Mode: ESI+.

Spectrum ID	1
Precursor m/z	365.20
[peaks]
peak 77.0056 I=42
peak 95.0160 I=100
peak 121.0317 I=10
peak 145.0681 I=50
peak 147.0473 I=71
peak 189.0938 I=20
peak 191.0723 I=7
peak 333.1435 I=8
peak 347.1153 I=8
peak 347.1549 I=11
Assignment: Unknown. Eluted at 4.2 min.

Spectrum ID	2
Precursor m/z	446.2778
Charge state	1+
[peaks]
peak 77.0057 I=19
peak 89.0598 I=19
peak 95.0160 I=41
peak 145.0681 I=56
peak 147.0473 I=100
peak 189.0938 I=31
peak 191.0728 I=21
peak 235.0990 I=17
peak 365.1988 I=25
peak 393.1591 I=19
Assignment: Fragments with one fitting formula: 89.0598 C4H9O2+. Possible markers: 89.0598 (polyethylene glycol unit). Eluted at 4.2 min.

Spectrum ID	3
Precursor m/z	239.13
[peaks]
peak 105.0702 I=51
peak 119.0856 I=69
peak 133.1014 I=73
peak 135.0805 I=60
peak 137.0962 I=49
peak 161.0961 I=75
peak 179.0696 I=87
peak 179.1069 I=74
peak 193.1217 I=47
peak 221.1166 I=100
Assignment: Fragments with one fitting formula: 133.1014 C10H13+, 119.0856 C9H11+, 105.0702 C8H9+. Eluted at 4.3 min.

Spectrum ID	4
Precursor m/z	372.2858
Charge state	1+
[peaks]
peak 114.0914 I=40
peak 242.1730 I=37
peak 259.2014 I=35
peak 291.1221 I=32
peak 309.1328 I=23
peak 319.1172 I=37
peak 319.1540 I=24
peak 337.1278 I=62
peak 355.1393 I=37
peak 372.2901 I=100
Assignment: Fragments with one fitting formula: 114.0914 C6H12NO+. Eluted at 4.3 min.

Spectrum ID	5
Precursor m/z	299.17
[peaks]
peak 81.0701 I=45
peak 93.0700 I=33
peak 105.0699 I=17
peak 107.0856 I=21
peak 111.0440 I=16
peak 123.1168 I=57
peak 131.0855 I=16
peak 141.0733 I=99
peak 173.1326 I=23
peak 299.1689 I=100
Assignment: Fragments with one fitting formula: 93.0700 C7H9+, 81.0701 C6H9+. Eluted at 4.4 min.

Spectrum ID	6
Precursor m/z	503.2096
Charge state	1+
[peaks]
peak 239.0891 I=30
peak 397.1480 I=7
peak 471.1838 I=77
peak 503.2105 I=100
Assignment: No confident match or formula. Eluted at 4.4 min.

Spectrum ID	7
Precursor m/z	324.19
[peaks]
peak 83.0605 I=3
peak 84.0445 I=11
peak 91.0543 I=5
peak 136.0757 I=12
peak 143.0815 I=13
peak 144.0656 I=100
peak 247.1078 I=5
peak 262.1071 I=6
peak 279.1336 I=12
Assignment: Fragments with one fitting formula: 144.0656 C6H10NO3+, 143.0815 C6H11N2O2+, 136.0757 C8H10NO+, 91.0543 C7H7+, 84.0445 C4H6NO+. Eluted at 4.4 min.

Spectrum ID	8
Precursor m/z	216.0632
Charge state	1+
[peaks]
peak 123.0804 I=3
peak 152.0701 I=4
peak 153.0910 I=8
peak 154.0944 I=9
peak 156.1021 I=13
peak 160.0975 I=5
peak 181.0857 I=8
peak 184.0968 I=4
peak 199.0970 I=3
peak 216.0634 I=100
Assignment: Not annotated. Eluted at 4.4 min.

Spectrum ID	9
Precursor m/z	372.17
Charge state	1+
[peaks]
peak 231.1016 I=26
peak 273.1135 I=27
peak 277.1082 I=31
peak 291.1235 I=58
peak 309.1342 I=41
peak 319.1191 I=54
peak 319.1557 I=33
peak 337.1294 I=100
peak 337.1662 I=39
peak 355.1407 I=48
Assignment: Probably not a sample metabolite as such: calcium adduct ion, CaC16H30NO6+. Confidence 0.80. Eluted at 4.5 min.

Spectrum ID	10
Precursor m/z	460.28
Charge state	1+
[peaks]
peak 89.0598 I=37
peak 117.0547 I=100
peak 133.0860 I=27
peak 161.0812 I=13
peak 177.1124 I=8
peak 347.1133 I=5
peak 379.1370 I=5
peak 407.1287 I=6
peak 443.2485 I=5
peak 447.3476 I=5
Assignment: Fragments with one fitting formula: 133.0860 C6H13O3+, 117.0547 C5H9O3+, 89.0598 C4H9O2+. Possible markers: 133.0860 (polyethylene glycol unit), 89.0598 (polyethylene glycol unit). Eluted at 4.6 min.

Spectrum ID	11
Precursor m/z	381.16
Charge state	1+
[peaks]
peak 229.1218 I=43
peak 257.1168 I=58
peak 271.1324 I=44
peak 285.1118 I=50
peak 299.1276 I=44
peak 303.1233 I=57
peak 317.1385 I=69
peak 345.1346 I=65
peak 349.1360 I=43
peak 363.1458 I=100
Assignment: Probably not a sample metabolite as such: calcium adduct ion, CaC15H32NO5Cl+. Confidence 0.62. Eluted at 4.7 min.

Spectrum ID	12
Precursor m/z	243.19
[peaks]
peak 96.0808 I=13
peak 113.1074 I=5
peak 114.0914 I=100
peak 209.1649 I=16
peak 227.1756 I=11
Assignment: Fragments with one fitting formula: 96.0808 C6H10N+. Eluted at 4.8 min.

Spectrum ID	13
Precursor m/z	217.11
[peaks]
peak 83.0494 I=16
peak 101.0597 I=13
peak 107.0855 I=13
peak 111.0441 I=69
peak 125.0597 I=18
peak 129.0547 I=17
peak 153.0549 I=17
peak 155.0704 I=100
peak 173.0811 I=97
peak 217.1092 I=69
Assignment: Fragments with one fitting formula: 107.0855 C8H11+, 83.0494 C5H7O+. Eluted at 4.9 min.

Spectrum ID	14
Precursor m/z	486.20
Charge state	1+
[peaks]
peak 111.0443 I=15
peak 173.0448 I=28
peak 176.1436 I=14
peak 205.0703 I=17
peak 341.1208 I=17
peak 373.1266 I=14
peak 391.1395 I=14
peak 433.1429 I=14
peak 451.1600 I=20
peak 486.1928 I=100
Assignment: Fragments with one fitting formula: 111.0443 C6H7O2+. Eluted at 5.0 min.

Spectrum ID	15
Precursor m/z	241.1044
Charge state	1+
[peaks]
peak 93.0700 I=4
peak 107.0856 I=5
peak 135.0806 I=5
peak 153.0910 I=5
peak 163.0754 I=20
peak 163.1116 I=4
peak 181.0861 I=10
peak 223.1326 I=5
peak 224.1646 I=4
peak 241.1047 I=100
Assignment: No annotation. Eluted at 5.1 min.

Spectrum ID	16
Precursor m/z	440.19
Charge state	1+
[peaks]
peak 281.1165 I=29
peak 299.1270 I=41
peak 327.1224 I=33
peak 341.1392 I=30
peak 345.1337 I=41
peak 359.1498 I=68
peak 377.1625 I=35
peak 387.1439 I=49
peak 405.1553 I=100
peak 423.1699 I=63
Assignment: Not annotated. Eluted at 5.2 min.

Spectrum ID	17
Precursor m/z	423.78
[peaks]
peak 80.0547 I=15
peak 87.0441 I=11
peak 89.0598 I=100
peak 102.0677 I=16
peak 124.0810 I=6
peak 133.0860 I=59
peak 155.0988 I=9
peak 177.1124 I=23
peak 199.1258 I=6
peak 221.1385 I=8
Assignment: Fragments with one fitting formula: 133.0860 C6H13O3+, 89.0598 C4H9O2+, 87.0441 C4H7O2+. Possible markers: 133.0860 (polyethylene glycol unit), 89.0598 (polyethylene glycol unit). Eluted at 5.2 min.

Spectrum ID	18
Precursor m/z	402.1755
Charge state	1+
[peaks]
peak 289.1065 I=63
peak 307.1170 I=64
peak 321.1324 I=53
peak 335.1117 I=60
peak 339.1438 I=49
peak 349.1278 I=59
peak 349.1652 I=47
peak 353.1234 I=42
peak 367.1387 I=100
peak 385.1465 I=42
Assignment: Not annotated. Eluted at 5.3 min.

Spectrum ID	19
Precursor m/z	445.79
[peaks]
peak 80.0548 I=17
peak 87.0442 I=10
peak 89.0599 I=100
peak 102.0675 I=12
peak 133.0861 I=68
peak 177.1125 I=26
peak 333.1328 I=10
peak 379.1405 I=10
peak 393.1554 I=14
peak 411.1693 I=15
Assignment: Fragments with one fitting formula: 133.0861 C6H13O3+, 89.0599 C4H9O2+, 87.0442 C4H7O2+. Possible markers: 133.0861 (polyethylene glycol unit), 89.0599 (polyethylene glycol unit). Eluted at 5.3 min.

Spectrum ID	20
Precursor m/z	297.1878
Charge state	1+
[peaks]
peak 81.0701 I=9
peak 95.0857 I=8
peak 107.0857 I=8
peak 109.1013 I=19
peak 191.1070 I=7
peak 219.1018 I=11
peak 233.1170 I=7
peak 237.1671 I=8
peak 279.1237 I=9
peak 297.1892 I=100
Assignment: Fragments with one fitting formula: 109.1013 C8H13+, 107.0857 C8H11+, 95.0857 C7H11+, 81.0701 C6H9+. Eluted at 5.4 min.

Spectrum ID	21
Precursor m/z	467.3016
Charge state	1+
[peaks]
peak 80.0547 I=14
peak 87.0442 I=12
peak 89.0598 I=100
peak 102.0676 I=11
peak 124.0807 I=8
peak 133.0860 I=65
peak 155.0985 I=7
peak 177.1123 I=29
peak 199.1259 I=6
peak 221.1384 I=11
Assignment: Fragments with one fitting formula: 133.0860 C6H13O3+, 89.0598 C4H9O2+, 87.0442 C4H7O2+. Possible markers: 133.0860 (polyethylene glycol unit), 89.0598 (polyethylene glycol unit). Eluted at 5.4 min.

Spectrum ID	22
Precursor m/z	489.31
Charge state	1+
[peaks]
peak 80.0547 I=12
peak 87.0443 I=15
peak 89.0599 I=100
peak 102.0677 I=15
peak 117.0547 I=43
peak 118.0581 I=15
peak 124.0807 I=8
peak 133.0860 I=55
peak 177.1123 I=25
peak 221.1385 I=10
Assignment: Fragments with one fitting formula: 133.0860 C6H13O3+, 117.0547 C5H9O3+, 89.0599 C4H9O2+, 87.0443 C4H7O2+. Possible markers: 133.0860 (polyethylene glycol unit), 89.0599 (polyethylene glycol unit). Eluted at 5.5 min.

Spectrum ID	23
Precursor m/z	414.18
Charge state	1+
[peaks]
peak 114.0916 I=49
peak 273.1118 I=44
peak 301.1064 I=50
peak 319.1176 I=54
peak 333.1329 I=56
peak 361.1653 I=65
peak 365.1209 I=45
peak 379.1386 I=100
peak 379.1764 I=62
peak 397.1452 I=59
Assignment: Likely metal adduct ion. Confidence 0.67. Eluted at 5.5 min.

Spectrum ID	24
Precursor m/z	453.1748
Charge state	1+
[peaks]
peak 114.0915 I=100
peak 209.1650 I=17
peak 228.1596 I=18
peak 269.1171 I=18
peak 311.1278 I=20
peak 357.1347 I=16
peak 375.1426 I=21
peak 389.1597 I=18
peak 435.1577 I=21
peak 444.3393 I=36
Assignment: Fragments with one fitting formula: 114.0915 C6H12NO+. Eluted at 5.7 min.

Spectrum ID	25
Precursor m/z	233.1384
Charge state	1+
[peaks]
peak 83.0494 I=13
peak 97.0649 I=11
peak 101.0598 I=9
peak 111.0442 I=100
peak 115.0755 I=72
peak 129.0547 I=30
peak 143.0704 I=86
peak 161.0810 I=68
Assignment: Fragments with one fitting formula: 143.0704 C7H11O3+, 129.0547 C6H9O3+, 115.0755 C6H11O2+, 101.0598 C5H9O2+, 97.0649 C6H9O+, 83.0494 C5H7O+. Eluted at 5.7 min.

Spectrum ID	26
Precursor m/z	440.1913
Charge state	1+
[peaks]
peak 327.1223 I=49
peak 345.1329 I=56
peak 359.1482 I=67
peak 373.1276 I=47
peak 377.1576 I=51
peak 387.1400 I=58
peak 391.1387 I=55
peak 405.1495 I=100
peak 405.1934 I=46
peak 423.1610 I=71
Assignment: No annotation. Eluted at 5.9 min.

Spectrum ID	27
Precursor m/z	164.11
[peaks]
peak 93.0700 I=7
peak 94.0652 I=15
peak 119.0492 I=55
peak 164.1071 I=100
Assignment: No annotation. Eluted at 6.0 min.

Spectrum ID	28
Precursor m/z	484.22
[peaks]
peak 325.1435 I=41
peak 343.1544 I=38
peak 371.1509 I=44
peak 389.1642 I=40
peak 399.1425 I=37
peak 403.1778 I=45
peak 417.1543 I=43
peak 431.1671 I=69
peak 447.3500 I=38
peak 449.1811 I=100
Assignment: No annotation. Eluted at 6.0 min.

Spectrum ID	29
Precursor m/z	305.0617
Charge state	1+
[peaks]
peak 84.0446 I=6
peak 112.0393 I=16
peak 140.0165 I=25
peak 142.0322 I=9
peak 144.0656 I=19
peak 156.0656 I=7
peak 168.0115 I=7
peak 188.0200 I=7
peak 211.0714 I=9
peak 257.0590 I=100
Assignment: Fragments with one fitting formula: 144.0656 C6H10NO3+, 112.0393 C5H6NO2+, 84.0446 C4H6NO+. Eluted at 6.1 min.

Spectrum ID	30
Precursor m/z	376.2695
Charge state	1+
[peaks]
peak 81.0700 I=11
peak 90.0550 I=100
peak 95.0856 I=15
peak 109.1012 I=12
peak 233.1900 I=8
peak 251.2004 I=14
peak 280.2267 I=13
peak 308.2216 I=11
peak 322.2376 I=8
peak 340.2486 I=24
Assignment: Fragments with one fitting formula: 109.1012 C8H13+, 95.0856 C7H11+, 90.0550 C3H8NO2+, 81.0700 C6H9+. Eluted at 6.1 min.

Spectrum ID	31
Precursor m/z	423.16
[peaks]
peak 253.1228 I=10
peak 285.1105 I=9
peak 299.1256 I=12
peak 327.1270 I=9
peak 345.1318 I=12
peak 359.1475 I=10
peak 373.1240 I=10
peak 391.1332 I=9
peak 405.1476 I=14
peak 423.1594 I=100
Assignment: Probably not a sample metabolite as such: calcium adduct ion, CaC16H33NO7S+. A better scan would help confirm this. Confidence 0.80. Eluted at 6.1 min.

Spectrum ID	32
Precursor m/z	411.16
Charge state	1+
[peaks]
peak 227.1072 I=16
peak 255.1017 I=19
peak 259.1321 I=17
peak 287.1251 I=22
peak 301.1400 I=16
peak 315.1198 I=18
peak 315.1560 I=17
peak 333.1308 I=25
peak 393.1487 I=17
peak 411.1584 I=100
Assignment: Probably not a sample metabolite as such: calcium adduct ion, CaC15H33NO7S+. Confidence 0.72. Eluted at 6.1 min.

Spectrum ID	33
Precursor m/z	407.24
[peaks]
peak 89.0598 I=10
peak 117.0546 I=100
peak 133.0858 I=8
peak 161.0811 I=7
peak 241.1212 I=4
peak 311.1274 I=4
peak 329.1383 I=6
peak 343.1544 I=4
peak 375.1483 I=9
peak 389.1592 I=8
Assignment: Fragments with one fitting formula: 161.0811 C7H13O4+, 117.0546 C5H9O3+, 89.0598 C4H9O2+. Eluted at 6.3 min.

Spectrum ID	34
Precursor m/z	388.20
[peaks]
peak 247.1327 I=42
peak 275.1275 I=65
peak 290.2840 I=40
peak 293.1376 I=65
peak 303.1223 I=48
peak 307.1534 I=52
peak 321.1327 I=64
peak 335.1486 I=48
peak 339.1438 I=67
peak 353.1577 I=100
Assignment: Unassigned. Eluted at 6.4 min.

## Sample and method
Source given for the study: environmental samples
Mass spectrometer: Q Exactive
Preparation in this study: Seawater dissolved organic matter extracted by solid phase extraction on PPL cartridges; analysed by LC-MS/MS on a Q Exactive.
Sample: extract: PPL solid phase extraction; setting: coral reef; material: coral reef seawater dissolved organic matter
Study: Coral Reef DOM - HRAMP
MassIVE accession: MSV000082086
